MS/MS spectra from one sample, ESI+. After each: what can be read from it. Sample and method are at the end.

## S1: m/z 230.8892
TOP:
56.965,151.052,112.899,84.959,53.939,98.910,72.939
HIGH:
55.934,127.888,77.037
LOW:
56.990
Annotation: Reads as inorganic or metal-containing ion. Retention time: 15.4 min.

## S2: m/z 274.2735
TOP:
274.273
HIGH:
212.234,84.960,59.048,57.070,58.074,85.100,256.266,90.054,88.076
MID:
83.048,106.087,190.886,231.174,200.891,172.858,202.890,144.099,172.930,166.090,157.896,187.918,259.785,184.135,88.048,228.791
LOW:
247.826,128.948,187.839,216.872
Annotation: Best ion formula, uncertain: C16H36NO2+. Retention time: 15.4 min.

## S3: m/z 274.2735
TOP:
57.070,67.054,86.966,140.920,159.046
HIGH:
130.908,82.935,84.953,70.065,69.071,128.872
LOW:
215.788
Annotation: Best ion formula, uncertain: C16H36NO2+. Some main peaks are unassigned, so the spectrum may be mixed. Retention time: 15.5 min.

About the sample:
Source: Tunicata
Instrument: 6545 Q-TOF LC/MS
Study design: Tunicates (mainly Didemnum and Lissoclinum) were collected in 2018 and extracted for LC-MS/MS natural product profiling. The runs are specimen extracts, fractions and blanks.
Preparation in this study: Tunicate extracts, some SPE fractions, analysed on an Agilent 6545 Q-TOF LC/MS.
Method: Agilent 6545 Q-TOF LC/MS
Material: tunicate
Project: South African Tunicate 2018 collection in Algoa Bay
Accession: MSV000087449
